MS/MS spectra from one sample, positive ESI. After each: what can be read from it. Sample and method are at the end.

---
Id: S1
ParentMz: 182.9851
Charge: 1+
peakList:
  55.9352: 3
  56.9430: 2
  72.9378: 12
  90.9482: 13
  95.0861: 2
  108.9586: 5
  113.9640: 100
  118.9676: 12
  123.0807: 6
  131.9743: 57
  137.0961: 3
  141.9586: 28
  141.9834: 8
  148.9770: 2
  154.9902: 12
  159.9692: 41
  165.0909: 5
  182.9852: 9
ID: Reads as inorganic or metal-containing ion. tR 169 s.

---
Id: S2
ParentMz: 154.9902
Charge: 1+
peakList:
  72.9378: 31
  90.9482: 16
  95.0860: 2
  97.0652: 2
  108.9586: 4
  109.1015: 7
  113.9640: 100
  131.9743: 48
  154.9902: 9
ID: Reads as inorganic or metal-containing ion. tR 171 s.

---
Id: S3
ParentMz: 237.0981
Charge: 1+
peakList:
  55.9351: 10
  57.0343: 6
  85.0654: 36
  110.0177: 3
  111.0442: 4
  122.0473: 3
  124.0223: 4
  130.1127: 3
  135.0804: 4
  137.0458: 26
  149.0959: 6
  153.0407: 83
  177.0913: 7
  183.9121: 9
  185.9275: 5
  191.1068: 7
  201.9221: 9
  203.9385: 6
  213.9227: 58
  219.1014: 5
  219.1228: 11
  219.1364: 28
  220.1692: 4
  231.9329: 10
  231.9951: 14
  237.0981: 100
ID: By mass alone: 137.0458 C5H5N4O+, 85.0654 C5H9O+. tR 171 s.

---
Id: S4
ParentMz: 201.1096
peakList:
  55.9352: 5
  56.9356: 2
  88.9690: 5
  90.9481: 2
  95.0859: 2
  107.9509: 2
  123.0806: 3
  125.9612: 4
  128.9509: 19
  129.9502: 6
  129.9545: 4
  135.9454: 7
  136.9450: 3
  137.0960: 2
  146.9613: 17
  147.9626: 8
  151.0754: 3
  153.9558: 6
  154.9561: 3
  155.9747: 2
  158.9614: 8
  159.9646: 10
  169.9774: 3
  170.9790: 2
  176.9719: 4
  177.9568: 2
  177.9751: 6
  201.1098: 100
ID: Ion formula C8H18NaO4+; adduct and structure open. Another ion of the same compound would help confirm this. tR 172 s.

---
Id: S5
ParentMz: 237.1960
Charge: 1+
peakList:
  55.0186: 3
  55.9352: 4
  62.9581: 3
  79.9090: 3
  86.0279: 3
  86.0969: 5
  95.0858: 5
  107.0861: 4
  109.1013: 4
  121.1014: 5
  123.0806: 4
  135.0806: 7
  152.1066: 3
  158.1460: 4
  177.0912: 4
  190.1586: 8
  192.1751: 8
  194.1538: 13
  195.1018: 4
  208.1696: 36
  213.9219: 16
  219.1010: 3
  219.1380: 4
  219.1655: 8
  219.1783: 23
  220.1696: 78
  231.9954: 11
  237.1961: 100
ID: Precursor loses NH3 to 220.1696, CH3NO to 192.1751. Best ion formula, uncertain: C14H25N2O+. tR 176 s.

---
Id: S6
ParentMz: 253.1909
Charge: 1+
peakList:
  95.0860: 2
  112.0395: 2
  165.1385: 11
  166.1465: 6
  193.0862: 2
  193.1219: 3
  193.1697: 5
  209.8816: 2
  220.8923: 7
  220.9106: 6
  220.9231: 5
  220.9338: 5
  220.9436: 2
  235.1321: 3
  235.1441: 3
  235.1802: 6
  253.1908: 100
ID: Precursor loses H2O to 235.1802, C2H4O2 to 193.1697. Main product ions: 235.1802 C14H23N2O+, 193.1697 C12H21N2+, 193.1219 C12H17O2+, 165.1385 C10H17N2+, 112.0395 C5H6NO2+, 95.0860 C7H11+. Best ion formula, uncertain: C14H25N2O2+. tR 177 s.

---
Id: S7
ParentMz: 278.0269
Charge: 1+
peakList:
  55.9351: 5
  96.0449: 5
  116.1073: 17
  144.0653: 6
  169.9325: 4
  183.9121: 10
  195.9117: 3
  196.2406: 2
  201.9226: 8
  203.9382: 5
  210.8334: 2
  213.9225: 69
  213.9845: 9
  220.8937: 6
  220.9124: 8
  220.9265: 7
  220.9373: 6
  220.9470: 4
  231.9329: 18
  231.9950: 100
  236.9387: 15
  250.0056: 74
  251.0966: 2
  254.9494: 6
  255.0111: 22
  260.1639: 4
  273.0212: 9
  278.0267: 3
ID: Reads as metal adduct ion. tR 179 s.

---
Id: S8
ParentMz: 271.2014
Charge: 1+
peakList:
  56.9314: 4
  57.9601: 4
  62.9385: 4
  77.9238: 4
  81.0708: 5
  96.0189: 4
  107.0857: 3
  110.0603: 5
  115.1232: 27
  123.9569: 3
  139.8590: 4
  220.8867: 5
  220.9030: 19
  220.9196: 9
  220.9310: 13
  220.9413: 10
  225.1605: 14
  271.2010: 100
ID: Precursor loses C2H6O to 225.1605. Best ion formula, uncertain: C14H27N2O3+. Another ion of the same compound would help confirm this. tR 180 s.

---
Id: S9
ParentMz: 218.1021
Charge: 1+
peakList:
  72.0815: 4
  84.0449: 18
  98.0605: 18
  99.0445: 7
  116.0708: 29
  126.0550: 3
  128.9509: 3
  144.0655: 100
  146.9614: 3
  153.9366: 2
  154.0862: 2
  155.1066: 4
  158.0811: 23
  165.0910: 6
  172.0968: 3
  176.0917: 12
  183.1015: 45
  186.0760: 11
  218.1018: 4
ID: Precursor loses CH4O to 186.0760, C2H2O to 176.0917, C2H4O2 to 158.0811. [M+H]+ of C9H15NO5; a weak lead is 2-(butanoylamino)pentanedioic acid, CCCC(=O)NC(CCC(=O)O)C(=O)O or something close to it. tR 182 s.
Possible structures for C9H15NO5 [M+H]+ (probability): dimethyl (2S)-2-acetamidopentanedioate, COC(=O)CCC(NC(C)=O)C(=O)OC 0.30; 2-(butanoylamino)pentanedioic acid, CCCC(=O)NC(CCC(=O)O)C(=O)O 0.16; not listed 0.54

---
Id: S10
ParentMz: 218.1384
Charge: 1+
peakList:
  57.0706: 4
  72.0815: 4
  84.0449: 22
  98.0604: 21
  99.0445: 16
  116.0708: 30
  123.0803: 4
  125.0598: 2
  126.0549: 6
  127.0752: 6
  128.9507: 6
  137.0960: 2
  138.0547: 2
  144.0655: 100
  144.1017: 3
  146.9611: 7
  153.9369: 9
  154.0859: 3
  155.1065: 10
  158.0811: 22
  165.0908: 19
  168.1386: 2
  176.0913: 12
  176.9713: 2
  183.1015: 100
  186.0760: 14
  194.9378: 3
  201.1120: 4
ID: Precursor loses H2O + NH3 to 183.1015, C3H6 to 176.0913. Ion formula C10H20NO4+; adduct and structure open. A better scan would help confirm this. tR 183 s.

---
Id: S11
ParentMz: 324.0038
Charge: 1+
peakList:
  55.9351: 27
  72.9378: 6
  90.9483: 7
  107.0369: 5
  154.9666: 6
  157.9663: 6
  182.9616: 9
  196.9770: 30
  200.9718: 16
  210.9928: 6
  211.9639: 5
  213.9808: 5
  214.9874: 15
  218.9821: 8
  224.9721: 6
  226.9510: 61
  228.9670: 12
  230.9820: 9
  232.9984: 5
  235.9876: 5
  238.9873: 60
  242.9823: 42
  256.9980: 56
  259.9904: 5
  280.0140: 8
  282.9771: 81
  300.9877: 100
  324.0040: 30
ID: Reads as inorganic or metal-containing ion. tR 185 s.

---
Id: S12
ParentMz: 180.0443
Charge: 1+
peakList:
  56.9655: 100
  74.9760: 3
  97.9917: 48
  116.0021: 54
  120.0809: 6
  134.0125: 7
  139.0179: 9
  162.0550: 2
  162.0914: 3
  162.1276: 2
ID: Reads as calcium adduct ion (CaC6H10N3O+). tR 186 s.

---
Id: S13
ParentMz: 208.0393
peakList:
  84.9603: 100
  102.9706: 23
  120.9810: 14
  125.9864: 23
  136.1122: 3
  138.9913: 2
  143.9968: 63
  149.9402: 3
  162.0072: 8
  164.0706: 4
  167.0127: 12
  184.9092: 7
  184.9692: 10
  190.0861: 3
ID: Reads as calcium adduct ion (CaC7H10N3O2+). tR 186 s.

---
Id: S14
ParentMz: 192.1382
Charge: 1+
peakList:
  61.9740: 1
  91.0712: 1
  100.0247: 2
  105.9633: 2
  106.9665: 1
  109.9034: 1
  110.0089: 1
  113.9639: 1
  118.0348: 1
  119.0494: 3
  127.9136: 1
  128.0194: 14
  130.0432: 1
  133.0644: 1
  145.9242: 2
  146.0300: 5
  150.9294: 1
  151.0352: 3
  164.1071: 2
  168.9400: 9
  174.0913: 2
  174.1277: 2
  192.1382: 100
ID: Precursor loses H2O to 174.1277, C2H4 to 164.1071. Best ion formula, uncertain: C12H18NO+. Another ion of the same compound would help confirm this. tR 189 s.

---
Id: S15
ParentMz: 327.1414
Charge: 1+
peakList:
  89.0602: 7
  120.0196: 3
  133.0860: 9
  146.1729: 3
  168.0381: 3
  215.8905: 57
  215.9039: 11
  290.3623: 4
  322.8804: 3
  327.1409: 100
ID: Best ion formula, uncertain: C14H24NaO7+. Another ion of the same compound would help confirm this. tR 191 s.

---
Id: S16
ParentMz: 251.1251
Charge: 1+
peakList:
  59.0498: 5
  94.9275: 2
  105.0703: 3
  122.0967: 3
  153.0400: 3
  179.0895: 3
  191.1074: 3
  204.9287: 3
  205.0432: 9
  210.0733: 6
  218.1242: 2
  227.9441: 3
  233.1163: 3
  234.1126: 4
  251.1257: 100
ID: Precursor loses H2O to 233.1163. Best ion formula, uncertain: C12H20NaO4+. This spectrum alone may not be enough to confirm it. tR 192 s.

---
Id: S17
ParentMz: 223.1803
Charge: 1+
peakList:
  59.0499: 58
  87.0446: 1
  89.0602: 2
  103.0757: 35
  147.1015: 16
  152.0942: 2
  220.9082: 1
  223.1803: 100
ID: Likely formula C13H22N2O ([M+H]+, ion C13H23N2O+). A better scan would help confirm this. tR 193 s.

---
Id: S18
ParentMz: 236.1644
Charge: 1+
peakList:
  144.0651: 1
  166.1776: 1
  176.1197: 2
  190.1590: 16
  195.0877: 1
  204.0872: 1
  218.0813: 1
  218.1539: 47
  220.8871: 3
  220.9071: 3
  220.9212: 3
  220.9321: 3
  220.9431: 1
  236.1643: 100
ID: Precursor loses H2O to 218.1539, CH2O2 to 190.1590. Likely formula C14H21NO2 ([M+H]+, ion C14H22NO2+). Class: Pyridines and derivatives. A better scan would help confirm this. tR 195 s.

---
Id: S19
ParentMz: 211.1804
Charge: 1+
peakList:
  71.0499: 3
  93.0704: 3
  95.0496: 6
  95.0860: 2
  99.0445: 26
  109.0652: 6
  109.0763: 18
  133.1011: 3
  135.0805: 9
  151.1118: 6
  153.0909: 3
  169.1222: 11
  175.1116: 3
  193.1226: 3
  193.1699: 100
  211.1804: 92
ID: Precursor loses H2O to 193.1699. Peaks explained: 193.1699 C12H21N2+, 151.1118 C10H15O+, 109.0763 C6H9N2+, 109.0652 C7H9O+, 95.0496 C6H7O+. Likely formula C12H22N2O ([M+H]+, ion C12H23N2O+). tR 197 s.

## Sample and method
Source given for the study: environmental samples
Study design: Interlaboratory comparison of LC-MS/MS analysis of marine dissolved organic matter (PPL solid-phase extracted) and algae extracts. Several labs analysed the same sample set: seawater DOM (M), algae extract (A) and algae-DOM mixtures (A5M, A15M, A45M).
Sample: extract: PPL solid-phase extraction; material: algae extract; method: laboratory 8
Study: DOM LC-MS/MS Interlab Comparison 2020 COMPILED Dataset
